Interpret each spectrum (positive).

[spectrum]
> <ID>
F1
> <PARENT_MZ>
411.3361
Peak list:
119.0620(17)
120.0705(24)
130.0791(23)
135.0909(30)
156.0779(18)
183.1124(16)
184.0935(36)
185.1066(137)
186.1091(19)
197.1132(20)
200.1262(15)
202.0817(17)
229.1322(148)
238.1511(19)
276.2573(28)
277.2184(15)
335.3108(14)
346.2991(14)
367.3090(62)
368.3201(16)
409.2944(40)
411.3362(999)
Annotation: Tentative formulas, best first: C27H43N2O+, score 0.25. By mass alone: 135.0909 C8H11N2+. It comes off at 355 s.

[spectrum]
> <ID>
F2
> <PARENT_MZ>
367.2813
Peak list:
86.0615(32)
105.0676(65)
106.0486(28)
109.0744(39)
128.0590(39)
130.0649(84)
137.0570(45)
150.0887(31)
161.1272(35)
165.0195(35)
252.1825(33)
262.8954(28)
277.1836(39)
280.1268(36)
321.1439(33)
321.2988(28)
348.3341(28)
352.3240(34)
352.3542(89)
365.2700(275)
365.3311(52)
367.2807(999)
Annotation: By mass alone: 130.0649 C9H8N+, 106.0486 C3H8NO3+. Commonly read as 130.0649 (indole methylene), though other structures fit. It comes off at 343 s.

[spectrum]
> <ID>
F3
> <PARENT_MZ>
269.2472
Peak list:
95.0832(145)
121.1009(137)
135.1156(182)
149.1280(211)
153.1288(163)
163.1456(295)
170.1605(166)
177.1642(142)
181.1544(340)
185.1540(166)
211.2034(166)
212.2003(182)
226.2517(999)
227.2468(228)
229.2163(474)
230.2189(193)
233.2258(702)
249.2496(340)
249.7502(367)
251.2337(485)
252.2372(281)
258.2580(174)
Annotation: The ion is C17H33O2+. It comes off at 355 s.

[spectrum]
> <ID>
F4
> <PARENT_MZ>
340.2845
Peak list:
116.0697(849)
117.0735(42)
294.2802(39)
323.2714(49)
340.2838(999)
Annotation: Tentative composition C20H38NO3+. A better scan would help confirm this. Estimated probability 0.77. It comes off at 352 s.
Annotated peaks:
- 340.2838 C20H38NO3+ precursor
- 294.2802 C19H36NO+ (loss of CH2O2)
- 116.0697 C5H10NO2+

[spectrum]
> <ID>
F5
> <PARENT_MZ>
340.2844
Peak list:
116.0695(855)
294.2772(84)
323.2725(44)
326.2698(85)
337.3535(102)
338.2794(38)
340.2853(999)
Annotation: C20H38NO3+; most likely C20H37NO3 as [M+H]+. No structure assigned. Class: Carboxylic acids and derivatives. Estimated probability 0.80. It comes off at 351 s.
Annotated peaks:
- 340.2853 C20H38NO3+ precursor
- 326.2698 C19H36NO3+ (loss of CH2)
- 294.2772 C19H36NO+ (loss of CH2O2)
- 116.0695 C5H10NO2+

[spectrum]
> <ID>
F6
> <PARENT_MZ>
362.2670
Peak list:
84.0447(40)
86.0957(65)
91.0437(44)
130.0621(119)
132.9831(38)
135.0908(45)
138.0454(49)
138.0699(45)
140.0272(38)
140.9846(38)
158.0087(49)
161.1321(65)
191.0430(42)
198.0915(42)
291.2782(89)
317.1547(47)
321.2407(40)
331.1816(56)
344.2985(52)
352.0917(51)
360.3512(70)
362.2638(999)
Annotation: Tentative composition C20H37NNaO3+. This ion alone may not settle the call. It comes off at 355 s.

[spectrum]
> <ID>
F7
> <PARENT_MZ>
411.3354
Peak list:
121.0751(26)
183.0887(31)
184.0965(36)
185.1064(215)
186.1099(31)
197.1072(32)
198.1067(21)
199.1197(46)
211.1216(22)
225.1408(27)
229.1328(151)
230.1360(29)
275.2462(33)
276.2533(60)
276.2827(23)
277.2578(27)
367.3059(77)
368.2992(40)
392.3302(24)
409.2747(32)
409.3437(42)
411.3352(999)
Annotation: By mass alone: 121.0751 C7H9N2+. It comes off at 356 s.

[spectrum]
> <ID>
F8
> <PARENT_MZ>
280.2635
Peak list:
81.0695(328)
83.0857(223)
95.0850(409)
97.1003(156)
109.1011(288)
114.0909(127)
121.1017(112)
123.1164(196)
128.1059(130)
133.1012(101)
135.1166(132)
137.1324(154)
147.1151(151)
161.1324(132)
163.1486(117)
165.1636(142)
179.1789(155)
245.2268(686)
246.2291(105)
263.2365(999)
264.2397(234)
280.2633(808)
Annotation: Tentatively the lipid FA 18:2 amide (C18H33NO, [M+H]+). Estimated probability 0.69. It comes off at 348 s.
Annotated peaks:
- 280.2633 C18H34NO+ precursor
- 263.2365 C18H31O+ (loss of NH3)
- 245.2268 C18H29+ (loss of H2O + NH3)
- 179.1789 C13H23+
- 165.1636 C12H21+
- 163.1486 C12H19+
- 137.1324 C10H17+
- 135.1166 C10H15+
- 133.1012 C10H13+
- 128.1059 C7H14NO+
- 123.1164 C9H15+
- 121.1017 C9H13+
- 114.0909 C6H12NO+
- 109.1011 C8H13+
- 97.1003 C7H13+
- 95.0850 C7H11+
- 83.0857 C6H11+
- 81.0695 C6H9+

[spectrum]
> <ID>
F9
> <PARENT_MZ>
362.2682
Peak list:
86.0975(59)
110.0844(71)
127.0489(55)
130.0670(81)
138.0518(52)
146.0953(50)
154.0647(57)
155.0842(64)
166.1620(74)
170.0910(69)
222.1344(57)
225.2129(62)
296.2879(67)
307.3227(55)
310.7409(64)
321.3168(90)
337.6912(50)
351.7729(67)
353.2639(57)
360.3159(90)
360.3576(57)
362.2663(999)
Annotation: Tentative composition C20H37NNaO3+. This ion alone may not settle the call. It comes off at 354 s.

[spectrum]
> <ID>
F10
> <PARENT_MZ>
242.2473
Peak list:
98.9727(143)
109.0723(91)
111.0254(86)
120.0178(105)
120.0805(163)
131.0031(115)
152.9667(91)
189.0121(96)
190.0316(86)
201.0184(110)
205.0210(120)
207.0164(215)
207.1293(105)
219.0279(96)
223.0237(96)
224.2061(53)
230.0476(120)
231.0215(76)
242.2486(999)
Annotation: Tentative composition C15H32NO+. A better scan would help confirm this. It comes off at 345 s.

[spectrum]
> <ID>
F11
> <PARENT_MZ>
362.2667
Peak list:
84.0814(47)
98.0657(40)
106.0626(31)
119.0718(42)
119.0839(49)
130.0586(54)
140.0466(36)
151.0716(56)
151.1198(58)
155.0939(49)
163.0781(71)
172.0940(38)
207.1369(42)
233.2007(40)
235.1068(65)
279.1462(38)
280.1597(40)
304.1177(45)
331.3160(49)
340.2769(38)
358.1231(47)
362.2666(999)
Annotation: The ion is C20H37NNaO3+. This ion alone may not settle the call. It comes off at 353 s.

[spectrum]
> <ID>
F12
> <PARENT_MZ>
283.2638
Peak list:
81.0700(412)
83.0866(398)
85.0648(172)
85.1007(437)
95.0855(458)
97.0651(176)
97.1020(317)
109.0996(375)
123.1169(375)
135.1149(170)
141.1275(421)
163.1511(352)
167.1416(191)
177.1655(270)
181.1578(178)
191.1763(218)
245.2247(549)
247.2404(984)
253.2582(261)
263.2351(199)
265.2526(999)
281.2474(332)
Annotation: Probably FA 18:1, C18H34O2, as [M+H]+. Estimated probability 0.82. It comes off at 341 s.
Annotated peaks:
- 265.2526 C18H33O+ (loss of H2O)
- 247.2404 C18H31+ (loss of 2 H2O)
- 181.1578 C12H21O+
- 167.1416 C11H19O+
- 141.1275 C9H17O+
- 123.1169 C9H15+
- 97.1020 C7H13+
- 97.0651 C6H9O+
- 95.0855 C7H11+
- 85.1007 C6H13+
- 85.0648 C5H9O+
- 81.0700 C6H9+

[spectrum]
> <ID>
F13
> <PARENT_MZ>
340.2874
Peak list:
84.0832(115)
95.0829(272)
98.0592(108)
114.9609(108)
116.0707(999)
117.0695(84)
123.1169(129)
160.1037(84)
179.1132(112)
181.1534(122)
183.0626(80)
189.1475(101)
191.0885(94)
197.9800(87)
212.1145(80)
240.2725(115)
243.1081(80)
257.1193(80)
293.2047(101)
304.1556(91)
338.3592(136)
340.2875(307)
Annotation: By mass alone: 123.1169 C9H15+, 117.0695 C9H9+, 116.0707 C5H10NO2+. It comes off at 351 s.

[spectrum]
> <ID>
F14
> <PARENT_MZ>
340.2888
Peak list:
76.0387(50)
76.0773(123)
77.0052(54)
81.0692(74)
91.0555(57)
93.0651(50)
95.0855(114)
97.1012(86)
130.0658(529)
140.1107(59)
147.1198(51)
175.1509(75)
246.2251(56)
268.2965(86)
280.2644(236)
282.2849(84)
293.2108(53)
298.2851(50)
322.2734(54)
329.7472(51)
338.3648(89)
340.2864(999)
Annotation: By mass alone: 130.0658 C9H8N+, 97.1012 C7H13+, 95.0855 C7H11+, 81.0692 C6H9+, 76.0387 C2H6NO2+. Commonly read as 130.0658 (indole methylene), though other structures fit. It comes off at 342 s.

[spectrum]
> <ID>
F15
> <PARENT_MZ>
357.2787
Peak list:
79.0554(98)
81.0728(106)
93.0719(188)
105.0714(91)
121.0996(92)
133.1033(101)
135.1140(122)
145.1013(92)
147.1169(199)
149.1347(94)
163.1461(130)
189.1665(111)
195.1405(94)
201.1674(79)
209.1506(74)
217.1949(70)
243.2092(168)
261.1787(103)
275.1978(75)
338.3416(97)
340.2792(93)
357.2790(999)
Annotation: The ion is C24H37O2+. It comes off at 349 s.

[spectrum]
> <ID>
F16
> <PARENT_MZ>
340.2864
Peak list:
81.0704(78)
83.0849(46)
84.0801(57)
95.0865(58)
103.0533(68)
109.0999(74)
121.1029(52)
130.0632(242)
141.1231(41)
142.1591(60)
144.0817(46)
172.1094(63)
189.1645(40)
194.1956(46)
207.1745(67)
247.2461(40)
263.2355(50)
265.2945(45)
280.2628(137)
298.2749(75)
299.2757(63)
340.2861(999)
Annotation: Tentative composition C20H38NO3+. A better scan would help confirm this. Estimated probability 0.73. It comes off at 342 s.
Annotated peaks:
- 340.2861 C20H38NO3+ precursor
- 298.2749 C18H36NO2+ (loss of C2H2O)
- 280.2628 C18H34NO+ (loss of C2H4O2)
- 263.2355 C18H31O+ (loss of C2H7NO2)
- 207.1745 C14H23O+
- 142.1591 C9H20N+
- 109.0999 C8H13+
- 103.0533 C8H7+
- 84.0801 C5H10N+
- 83.0849 C6H11+
- 81.0704 C6H9+

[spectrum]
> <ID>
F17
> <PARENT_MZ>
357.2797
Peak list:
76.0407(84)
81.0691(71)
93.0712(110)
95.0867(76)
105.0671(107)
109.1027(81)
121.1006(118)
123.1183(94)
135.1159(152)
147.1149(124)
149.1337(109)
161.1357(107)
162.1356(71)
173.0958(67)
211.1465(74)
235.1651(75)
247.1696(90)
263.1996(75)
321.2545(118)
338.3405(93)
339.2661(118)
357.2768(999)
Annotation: The ion is C24H37O2+. A better scan would help confirm this. It comes off at 348 s.

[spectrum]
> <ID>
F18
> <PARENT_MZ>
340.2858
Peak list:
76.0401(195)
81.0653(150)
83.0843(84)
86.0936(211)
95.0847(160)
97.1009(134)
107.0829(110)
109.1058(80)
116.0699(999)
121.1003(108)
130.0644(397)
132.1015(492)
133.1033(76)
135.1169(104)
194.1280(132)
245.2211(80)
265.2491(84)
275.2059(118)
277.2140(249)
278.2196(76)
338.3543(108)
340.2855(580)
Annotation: Tentative composition C20H38NO3+. Estimated probability 0.80. It comes off at 357 s.
Annotated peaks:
- 340.2855 C20H38NO3+ precursor
- 277.2140 C18H29O2+ (loss of C2H9NO)
- 135.1169 C10H15+
- 132.1015 C6H14NO2+
- 130.0644 C9H8N+
- 121.1003 C9H13+
- 116.0699 C5H10NO2+
- 97.1009 C7H13+
- 95.0847 C7H11+
- 83.0843 C6H11+
- 76.0401 C2H6NO2+

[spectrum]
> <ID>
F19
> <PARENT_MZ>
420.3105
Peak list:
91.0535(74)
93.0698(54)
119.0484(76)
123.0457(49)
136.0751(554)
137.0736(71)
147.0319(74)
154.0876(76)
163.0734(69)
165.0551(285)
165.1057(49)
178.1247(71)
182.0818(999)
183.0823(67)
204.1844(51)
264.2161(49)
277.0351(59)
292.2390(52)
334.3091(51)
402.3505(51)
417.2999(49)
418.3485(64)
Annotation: [M+H]+ of C25H41NO4; probably Tyr-C16:0, CCCCCCCCCCCCCCCC(=O)NC(Cc1ccc(O)cc1)C(=O)O or a near isomer. Class: Carboxylic acids and derivatives. Estimated probability 0.74. It comes off at 352 s.
Annotated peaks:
- 334.3091 C22H40NO+ (loss of C3H2O3)
- 264.2161 C13H30NO4+
- 182.0818 C9H12NO3+
- 165.0551 C9H9O3+
- 136.0751 C8H10NO+
- 119.0484 C8H7O+
- 93.0698 C7H9+
- 91.0535 C7H7+
Possible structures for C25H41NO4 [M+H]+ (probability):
- Tyr-C16:0, CCCCCCCCCCCCCCCC(=O)NC(Cc1ccc(O)cc1)C(=O)O, p=0.38
- something else, p=0.62

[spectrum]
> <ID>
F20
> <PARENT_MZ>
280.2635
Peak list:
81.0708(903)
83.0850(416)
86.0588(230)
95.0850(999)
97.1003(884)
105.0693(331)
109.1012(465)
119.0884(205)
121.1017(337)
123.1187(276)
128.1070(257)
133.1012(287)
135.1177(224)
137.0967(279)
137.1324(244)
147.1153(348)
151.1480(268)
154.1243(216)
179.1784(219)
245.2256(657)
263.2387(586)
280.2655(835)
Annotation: Precursor loses H2O + NH3 to 245.2256. By mass alone: 151.1480 C11H19+, 137.1324 C10H17+, 137.0967 C9H13O+, 121.1017 C9H13+, 109.1012 C8H13+, 97.1003 C7H13+, 95.0850 C7H11+, 86.0588 C4H8NO+, 83.0850 C6H11+. It comes off at 347 s.

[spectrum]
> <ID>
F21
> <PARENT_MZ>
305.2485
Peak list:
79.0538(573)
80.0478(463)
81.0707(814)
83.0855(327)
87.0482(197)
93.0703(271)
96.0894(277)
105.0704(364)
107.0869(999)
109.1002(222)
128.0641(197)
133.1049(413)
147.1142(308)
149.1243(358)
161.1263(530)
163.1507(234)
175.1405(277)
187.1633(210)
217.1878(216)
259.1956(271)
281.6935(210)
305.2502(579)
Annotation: The ion is C20H33O2+. It comes off at 343 s.

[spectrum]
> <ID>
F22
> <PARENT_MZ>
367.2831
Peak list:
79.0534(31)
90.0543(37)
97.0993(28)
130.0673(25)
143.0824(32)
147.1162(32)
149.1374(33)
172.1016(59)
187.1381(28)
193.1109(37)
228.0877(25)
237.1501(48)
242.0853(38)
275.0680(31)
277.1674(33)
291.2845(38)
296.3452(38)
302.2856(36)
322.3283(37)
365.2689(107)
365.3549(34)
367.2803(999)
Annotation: By mass alone: 147.1162 C11H15+, 90.0543 C3H8NO2+, 79.0534 C6H7+. It comes off at 343 s.

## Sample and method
Organism: Homo sapiens
Mass spectrometer: maXis
Clinical group: healthy
Extract: methanol-water (1:1)
Method: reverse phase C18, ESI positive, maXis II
Material: feces
Study: twin study
